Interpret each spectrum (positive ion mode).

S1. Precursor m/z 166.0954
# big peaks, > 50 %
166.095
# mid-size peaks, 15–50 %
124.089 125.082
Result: Best ion formula, uncertain: C8H12N3O+. This scan alone may not settle the call. Retention 573 s.

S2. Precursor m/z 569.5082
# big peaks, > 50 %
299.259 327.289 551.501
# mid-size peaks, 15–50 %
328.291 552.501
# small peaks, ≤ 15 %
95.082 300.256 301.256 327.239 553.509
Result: Likely formula C35H68O5 ([M+H]+, ion C35H69O5+). This scan alone may not settle the call. Retention 560 s.
Peak formulas, by exact mass: 299.259: C18H35O3+ | 327.289: C20H39O3+ | 551.501: C35H67O4+

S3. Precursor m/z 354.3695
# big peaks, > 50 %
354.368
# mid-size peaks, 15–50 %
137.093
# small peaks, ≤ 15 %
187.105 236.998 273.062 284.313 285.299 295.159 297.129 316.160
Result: Best ion formula, uncertain: C23H48NO+. This scan alone may not settle the call. Retention 570 s.

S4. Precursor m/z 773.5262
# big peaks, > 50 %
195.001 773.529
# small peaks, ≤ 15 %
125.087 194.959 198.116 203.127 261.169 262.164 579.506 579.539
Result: Best ion formula, uncertain: C40H79NaO10P+. Likely class: Glycerophospholipids. Retention 539 s.
Peak formulas, by exact mass: 195.001: C3H9NaO6P+ | 203.127: C10H19O4+ | 261.169: C13H25O5+ | 579.539: C37H71O4+ | 773.529: precursor

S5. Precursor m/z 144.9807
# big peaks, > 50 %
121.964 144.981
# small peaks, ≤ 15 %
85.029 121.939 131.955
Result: Reads as iron adduct ion (FeC3H7NO2+). This scan alone may not settle the call. Retention 566 s.

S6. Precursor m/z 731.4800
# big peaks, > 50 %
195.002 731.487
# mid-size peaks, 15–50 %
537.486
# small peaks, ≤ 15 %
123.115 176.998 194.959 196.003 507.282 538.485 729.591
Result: Likely formula C37H73O10P ([M+Na]+, ion C37H73NaO10P+). Likely class: Glycerophospholipids. Retention 589 s.
Peak formulas, by exact mass: 176.998: C3H6NaO7+ | 731.487: precursor

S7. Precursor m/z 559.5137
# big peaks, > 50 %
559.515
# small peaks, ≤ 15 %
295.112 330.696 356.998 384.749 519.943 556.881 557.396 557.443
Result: Best ion formula, uncertain: C34H68N2NaO2+. This ion alone may not settle the call. Retention 511 s.

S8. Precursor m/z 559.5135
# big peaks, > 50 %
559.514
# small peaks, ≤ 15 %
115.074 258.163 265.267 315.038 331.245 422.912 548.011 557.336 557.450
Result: Best ion formula, uncertain: C34H68N2NaO2+. This ion alone may not settle the call. Retention 514 s.

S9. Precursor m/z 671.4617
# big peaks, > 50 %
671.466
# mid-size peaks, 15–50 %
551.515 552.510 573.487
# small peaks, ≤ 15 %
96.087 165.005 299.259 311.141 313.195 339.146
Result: Best ion formula, uncertain: C37H68O8P+. Retention 551 s.

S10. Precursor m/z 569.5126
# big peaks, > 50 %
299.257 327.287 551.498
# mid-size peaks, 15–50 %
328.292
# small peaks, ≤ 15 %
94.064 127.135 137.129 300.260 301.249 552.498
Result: Best ion formula, uncertain: C35H69O5+. Retention 557 s.
Peak formulas, by exact mass: 299.257: C18H35O3+ | 301.249: C21H33O+ | 327.287: C20H39O3+ | 551.498: C35H67O4+

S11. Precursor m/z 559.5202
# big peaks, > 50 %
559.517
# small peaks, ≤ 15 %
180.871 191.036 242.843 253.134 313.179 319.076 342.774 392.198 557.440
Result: The ion is C34H68N2NaO2+. This ion alone may not settle the call. Retention 512 s.

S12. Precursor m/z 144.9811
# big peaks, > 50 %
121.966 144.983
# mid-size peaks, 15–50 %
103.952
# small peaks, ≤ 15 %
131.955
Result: Reads as iron adduct ion (FeC3H7NO2+). Retention 563 s.

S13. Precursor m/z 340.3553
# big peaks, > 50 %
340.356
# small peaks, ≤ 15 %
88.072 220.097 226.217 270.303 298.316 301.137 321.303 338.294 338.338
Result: The ion is C22H46NO+. This scan alone may not settle the call. Retention 518 s.

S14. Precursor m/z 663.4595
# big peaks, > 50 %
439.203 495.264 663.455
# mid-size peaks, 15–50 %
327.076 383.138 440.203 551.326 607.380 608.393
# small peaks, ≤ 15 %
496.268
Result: [M+H]+ of C42H63O4P; best candidate, uncertain: Tris(2,4-di-tert-butylphenyl)phosphate, CC(C)(C)c1ccc(OP(=O)(Oc2ccc(C(C)(C)C)cc2C(C)(C)C)Oc2ccc(C(C)(C)C)cc2C(C)(C)C)c(C(C)(C)C)c1. Likely class: Organic phosphoric acids and derivatives. Retention 553 s.
Candidates for C42H63O4P [M+H]+, with the chance of each: Tris(2,4-di-tert-butylphenyl)phosphate, CC(C)(C)c1ccc(OP(=O)(Oc2ccc(C(C)(C)C)cc2C(C)(C)C)Oc2ccc(C(C)(C)C)cc2C(C)(C)C)c(C(C)(C)C)c1 (61%) | something else (39%)
Peak formulas, by exact mass: 383.138: C22H24O4P+ | 439.203: C26H32O4P+ | 495.264: C30H40O4P+ | 551.326: C34H48O4P+ | 663.455: precursor

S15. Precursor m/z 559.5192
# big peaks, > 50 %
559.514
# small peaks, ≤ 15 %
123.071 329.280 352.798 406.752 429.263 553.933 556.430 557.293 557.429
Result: Best ion formula, uncertain: C34H68N2NaO2+. This ion alone may not settle the call. Retention 514 s.

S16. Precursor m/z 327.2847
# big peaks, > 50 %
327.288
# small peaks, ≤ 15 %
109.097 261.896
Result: Best ion formula, uncertain: C20H39O3+. May be an in-source fragment. Retention 557 s.

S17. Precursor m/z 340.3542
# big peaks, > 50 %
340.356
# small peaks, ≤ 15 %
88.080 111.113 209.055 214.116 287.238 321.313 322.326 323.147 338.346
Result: The ion is C22H46NO+. This scan alone may not settle the call. Retention 520 s.

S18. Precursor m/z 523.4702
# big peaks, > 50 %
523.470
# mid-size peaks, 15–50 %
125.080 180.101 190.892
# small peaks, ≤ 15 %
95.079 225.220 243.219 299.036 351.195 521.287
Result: Best ion formula, uncertain: C33H63O4+. This ion alone may not settle the call. Retention 530 s.

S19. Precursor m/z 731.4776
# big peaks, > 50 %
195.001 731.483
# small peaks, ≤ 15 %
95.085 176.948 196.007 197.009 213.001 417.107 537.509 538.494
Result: Likely formula C37H73O10P ([M+Na]+, ion C37H73NaO10P+). Retention 590 s.
Peak formulas, by exact mass: 95.085: C7H11+ | 195.001: C3H9NaO6P+ | 731.483: precursor

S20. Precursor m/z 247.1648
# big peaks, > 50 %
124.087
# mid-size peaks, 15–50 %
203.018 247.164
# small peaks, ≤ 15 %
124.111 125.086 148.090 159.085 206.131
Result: Best ion formula, uncertain: C12H19N6+. This scan alone may not settle the call. Retention 527 s.
Peak formulas, by exact mass: 124.087: C6H10N3+ | 247.164: precursor

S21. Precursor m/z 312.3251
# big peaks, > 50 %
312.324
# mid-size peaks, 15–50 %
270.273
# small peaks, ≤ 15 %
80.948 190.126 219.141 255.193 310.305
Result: Best ion formula, uncertain: C20H42NO+. This scan alone may not settle the call. Retention 533 s.

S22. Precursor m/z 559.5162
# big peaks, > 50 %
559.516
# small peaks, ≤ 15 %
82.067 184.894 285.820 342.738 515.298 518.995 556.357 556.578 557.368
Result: Best ion formula, uncertain: C34H68N2NaO2+. This ion alone may not settle the call. Retention 512 s.

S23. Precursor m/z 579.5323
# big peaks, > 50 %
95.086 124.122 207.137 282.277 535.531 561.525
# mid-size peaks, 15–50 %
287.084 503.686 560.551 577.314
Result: Neutral losses: H2O to 561.525. Fragments with one fitting formula: 95.086 C7H11+. No confident formula. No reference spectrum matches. Retention 548 s.

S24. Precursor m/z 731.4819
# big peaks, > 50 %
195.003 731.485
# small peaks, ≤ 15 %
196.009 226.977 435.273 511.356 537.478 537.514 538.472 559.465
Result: Best ion formula, uncertain: C37H73NaO10P+. Retention 588 s.

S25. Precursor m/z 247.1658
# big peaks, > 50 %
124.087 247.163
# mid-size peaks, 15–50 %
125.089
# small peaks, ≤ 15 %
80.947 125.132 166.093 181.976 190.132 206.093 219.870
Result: The ion is C12H19N6+. This scan alone may not settle the call. Retention 591 s.
Peak formulas, by exact mass: 124.087: C6H10N3+ | 190.132: C11H16N3+ | 247.163: precursor

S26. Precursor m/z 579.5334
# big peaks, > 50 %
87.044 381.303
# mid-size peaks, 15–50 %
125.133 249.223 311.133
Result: Fragments with one fitting formula: 125.133 C9H17+, 87.044 C4H7O2+. No confident formula. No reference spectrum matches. Retention 511 s.

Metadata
Sample origin: Staphylococcus aureus
Acquired on: maXis
Material: bacterial isolate extract
Extract: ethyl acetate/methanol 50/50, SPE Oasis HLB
Clinical group: atopic dermatitis
Project: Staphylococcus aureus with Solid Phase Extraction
